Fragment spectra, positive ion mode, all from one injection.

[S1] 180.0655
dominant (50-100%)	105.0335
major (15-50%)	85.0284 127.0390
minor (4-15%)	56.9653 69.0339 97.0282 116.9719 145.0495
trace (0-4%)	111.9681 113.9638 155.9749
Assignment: Losses from the precursor: C2H5NO2 to 105.0335. Candidate ion formulas, none certain: C9H10NO3+ (57% of fragment height). The first would be C9H9NO3 as [M+H]+. If C9H10NO3+: assigned ions: 127.0390 C6H7O3+, 105.0335 C7H5O+, 97.0282 C5H5O2+, 85.0284 C4H5O2+, 69.0339 C4H5O+. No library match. RT = 1.5 min

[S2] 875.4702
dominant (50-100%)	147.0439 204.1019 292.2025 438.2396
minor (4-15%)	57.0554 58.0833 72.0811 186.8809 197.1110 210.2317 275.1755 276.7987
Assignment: Tentative composition C50H63N6O8+. RT = 2.9 min.
Peak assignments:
- 72.0811 C4H10N+
- 147.0439 C9H7O2+
- 204.1019 C12H14NO2+
- 275.1755 C16H23N2O2+
- 292.2025 C16H26N3O2+
- 438.2396 C25H32N3O4+

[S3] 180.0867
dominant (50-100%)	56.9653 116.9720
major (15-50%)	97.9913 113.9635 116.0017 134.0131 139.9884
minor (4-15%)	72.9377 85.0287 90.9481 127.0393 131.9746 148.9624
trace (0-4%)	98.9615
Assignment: No formula scored well. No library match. RT = 3.0 min

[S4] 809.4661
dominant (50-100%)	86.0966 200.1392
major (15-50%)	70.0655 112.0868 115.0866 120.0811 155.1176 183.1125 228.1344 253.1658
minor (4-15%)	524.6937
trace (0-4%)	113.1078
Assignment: Fragments with one fitting formula: 155.1176 C8H15N2O+, 120.0811 C8H10N+, 115.0866 C5H11N2O+, 112.0868 C5H10N3+, 86.0966 C5H12N+, 70.0655 C4H8N+. No formula scored well. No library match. RT = 3.7 min

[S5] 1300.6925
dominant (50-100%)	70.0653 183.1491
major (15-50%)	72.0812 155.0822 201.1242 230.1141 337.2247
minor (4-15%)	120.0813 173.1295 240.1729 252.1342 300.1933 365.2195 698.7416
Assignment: Tentative composition C64H94N13O16+. RT = 3.8 min.
Peak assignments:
- 70.0653 C4H8N+
- 72.0812 C4H10N+
- 120.0813 C8H10N+
- 155.0822 C7H11N2O2+
- 183.1491 C10H19N2O+
- 201.1242 C9H17N2O3+
- 252.1342 C12H18N3O3+
- 300.1933 C15H22N7+
- 337.2247 C19H31NO4+•

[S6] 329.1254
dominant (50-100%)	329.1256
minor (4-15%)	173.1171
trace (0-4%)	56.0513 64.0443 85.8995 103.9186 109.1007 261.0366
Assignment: Fragments with one fitting formula: 173.1171 C9H17O3+, 109.1007 C8H13+. No formula scored well. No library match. RT = 4.4 min

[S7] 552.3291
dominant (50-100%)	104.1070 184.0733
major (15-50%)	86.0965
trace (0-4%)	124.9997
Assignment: Tentatively the lipid LPC 18:2;O2 (C26H50NO9P, [M+H]+). RT = 4.5 min.
Peak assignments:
- 86.0965 C5H12N+
- 104.1070 C5H14NO+
- 184.0733 C5H15NO4P+

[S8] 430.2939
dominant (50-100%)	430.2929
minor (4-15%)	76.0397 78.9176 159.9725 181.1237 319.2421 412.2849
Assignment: Tentative composition C26H40NO4+. RT = 4.5 min.
Peak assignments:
- 76.0397 C2H6NO2+
- 319.2421 C24H31+
- 412.2849 C26H38NO3+
- 430.2929 C26H40NO4+ (precursor)

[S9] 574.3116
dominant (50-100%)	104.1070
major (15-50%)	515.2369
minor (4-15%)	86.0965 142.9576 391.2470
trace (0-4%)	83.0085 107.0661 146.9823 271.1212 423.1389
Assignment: Tentatively the lipid LPC 18:2;O2 (C26H50NO9P, [M+Na]+). RT = 4.5 min.
Peak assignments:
- 86.0965 C5H12N+
- 104.1070 C5H14NO+
- 391.2470 C23H35O5+
- 515.2369 C23H41NaO9P+

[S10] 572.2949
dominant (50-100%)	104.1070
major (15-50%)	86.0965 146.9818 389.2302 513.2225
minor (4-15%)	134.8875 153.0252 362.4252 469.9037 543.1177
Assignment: Tentative composition C26H48NNaO9P+. RT = 4.8 min.
Peak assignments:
- 86.0965 C5H12N+
- 104.1070 C5H14NO+
- 146.9818 C2H5NaO4P+
- 513.2225 C23H39NaO9P+

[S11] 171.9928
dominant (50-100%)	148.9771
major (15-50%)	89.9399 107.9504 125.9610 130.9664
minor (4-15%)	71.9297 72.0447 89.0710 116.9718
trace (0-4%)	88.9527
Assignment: Reads as inorganic or metal-containing ion. RT = 4.8 min

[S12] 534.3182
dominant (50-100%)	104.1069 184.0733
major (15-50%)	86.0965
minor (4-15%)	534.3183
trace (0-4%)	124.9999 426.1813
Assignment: Likely the lipid PC 18:2 (C26H48NO8P, [M+H]+). RT = 5.1 min.
Peak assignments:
- 86.0965 C5H12N+
- 104.1069 C5H14NO+
- 184.0733 C5H15NO4P+
- 534.3183 C26H49NO8P+ (precursor)

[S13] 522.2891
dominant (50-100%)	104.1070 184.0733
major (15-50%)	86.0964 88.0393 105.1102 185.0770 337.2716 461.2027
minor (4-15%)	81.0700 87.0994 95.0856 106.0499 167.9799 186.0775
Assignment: Fragments with one fitting formula: 106.0499 C3H8NO3+, 104.1070 C5H14NO+, 95.0856 C7H11+, 88.0393 C3H6NO2+, 86.0964 C5H12N+, 81.0700 C6H9+. No formula scored well. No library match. RT = 6.0 min

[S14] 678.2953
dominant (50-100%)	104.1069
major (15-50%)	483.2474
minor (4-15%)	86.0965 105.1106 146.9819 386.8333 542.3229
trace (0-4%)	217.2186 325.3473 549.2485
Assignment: Fragments with one fitting formula: 104.1069 C5H14NO+, 86.0965 C5H12N+. No formula scored well. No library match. RT = 6.0 min

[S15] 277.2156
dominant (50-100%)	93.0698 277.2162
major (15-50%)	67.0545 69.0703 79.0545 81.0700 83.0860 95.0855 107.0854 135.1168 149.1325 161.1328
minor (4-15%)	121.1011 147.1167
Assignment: Likely the lipid FA 18:3;O (C18H30O3, [M+H-H2O]+). RT = 6.7 min.
Peak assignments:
- 67.0545 C5H7+
- 69.0703 C5H9+
- 79.0545 C6H7+
- 81.0700 C6H9+
- 83.0860 C6H11+
- 93.0698 C7H9+
- 95.0855 C7H11+
- 107.0854 C8H11+
- 121.1011 C9H13+
- 135.1168 C10H15+
- 147.1167 C11H15+
- 149.1325 C11H17+
- 161.1328 C12H17+
- 277.2162 C18H29O2+ (precursor)

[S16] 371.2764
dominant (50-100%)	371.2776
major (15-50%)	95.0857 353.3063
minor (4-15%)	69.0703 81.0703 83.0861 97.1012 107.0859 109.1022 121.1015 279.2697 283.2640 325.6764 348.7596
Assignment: [M+Na]+ of C19H40O5; a weak lead is 2-[2-[2-(2-undecoxyethoxy)ethoxy]ethoxy]ethanol, CCCCCCCCCCCOCCOCCOCCOCCO or something close to it. This ion alone may not settle the call. RT = 6.7 min.
Peak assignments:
- 69.0703 C5H9+
- 81.0703 C6H9+
- 83.0861 C6H11+
- 95.0857 C7H11+
- 97.1012 C7H13+
- 107.0859 C8H11+
- 121.1015 C9H13+
- 283.2640 C18H35O2+
- 371.2776 C19H40NaO5+ (precursor)

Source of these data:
MS platform: Q Exactive
Preparation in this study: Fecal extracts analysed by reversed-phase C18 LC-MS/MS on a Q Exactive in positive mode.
Run type: medium control
Data set: ONR Primary - Rat - fecal
Keywords: ONR, Stool, metabolomics, sleep, GNPS
